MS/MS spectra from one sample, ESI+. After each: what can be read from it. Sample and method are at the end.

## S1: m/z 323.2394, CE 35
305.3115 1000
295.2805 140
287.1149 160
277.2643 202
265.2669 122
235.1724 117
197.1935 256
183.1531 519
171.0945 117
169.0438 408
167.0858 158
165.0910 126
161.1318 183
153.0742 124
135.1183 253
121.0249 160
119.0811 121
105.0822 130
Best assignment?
Fragments with one fitting formula: 161.1318 C12H17+, 119.0811 C4H11N2O2+. Retention time: 5259 s.

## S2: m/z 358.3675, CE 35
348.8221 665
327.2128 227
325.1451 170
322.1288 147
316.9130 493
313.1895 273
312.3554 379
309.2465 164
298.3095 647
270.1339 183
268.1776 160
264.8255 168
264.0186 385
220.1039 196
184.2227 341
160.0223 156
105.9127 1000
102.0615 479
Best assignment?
Tentative composition C22H48NO2+. Much of the strong signal is not assigned to this ion. Retention time: 5269 s.

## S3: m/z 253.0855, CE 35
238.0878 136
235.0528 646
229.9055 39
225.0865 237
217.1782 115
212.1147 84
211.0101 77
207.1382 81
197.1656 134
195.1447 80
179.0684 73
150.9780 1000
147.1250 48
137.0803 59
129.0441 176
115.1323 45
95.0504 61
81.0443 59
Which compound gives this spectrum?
Fragments with one fitting formula: 129.0441 C8H5N2+, 81.0443 C4H5N2+. Retention time: 5284 s.

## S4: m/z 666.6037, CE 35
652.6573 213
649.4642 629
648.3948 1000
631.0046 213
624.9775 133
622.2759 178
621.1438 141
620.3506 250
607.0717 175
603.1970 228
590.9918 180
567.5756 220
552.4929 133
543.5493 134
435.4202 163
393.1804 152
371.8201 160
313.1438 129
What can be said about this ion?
Tentative composition C41H80NO5+. Much of the strong signal is not assigned to this ion. Retention time: 5298 s.

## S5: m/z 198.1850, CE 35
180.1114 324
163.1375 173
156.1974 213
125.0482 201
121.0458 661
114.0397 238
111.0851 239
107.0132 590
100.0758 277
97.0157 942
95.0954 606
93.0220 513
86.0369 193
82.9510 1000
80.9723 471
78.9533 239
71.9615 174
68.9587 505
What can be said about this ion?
Tentative composition C12H24NO+. Much of the strong signal is not assigned to this ion. Retention time: 5303 s.

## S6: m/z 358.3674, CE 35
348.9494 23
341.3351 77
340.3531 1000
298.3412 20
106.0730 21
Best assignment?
Tentative composition C22H48NO2+. Retention time: 5322 s.

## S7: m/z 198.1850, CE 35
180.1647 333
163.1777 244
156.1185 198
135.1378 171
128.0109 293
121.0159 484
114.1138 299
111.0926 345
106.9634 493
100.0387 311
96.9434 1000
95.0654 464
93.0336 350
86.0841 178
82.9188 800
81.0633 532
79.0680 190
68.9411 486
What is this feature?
Tentative composition C12H24NO+. Much of the strong signal is not assigned to this ion. The spectrum may be mixed. Retention time: 5337 s.

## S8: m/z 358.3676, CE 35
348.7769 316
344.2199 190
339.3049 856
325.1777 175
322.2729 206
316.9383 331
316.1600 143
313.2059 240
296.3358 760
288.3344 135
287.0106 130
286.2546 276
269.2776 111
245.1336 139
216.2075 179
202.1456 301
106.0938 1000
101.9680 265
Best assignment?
Tentative composition C22H48NO2+. Much of the strong signal is not assigned to this ion. Retention time: 5344 s.

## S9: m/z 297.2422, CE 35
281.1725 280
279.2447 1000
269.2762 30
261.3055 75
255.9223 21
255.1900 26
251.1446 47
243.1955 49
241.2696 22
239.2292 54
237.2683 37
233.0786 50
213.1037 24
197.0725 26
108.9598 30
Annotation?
Tentative composition C18H33O3+. A better scan would help confirm this. Much of the strong signal is not assigned to this ion. Retention time: 5345 s.

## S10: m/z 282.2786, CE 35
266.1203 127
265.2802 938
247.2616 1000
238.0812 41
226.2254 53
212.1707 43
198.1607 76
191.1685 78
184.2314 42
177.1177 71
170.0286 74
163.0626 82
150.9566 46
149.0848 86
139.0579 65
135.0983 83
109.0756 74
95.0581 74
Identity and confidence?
Tentative composition C18H36NO+. Much of the strong signal is not assigned to this ion. Retention time: 5345 s.

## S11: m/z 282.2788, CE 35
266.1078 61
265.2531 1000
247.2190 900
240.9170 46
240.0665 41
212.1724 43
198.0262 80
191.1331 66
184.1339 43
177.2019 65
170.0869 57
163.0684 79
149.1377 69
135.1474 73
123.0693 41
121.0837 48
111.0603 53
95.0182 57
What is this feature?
Tentative composition C18H36NO+. Retention time: 5354 s.
Peak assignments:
- 265.2531 C18H33O+ loss of NH3

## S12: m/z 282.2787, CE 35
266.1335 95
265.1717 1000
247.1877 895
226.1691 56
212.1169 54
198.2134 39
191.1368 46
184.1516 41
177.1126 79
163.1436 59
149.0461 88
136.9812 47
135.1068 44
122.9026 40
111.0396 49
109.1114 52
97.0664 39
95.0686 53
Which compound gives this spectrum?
Tentative composition C18H36NO+. Much of the strong signal is not assigned to this ion. Retention time: 5356 s.

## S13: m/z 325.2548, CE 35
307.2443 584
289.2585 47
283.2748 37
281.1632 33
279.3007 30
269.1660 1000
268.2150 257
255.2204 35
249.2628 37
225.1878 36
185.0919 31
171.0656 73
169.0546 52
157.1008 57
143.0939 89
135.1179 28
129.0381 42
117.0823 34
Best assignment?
Mass differences fit H2O to 307.2443. Retention time: 5360 s.

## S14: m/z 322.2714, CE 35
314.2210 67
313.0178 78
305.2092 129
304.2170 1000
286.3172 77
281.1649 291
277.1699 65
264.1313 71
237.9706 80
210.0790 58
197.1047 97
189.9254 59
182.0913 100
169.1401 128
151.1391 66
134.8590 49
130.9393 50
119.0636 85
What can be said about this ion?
Tentative composition C18H37NNaO2+. This ion alone may not settle the call. Much of the strong signal is not assigned to this ion. Retention time: 5370 s.

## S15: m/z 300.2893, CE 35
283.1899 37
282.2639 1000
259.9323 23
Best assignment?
Tentative composition C18H38NO2+. Much of the strong signal is not assigned to this ion. Retention time: 5373 s.

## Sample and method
Mass spectrometer: LTQ-FT (Thermo Fisher Scientific)
Sample: blank injection
Dataset: LC-MS analysis of parsley
Accession: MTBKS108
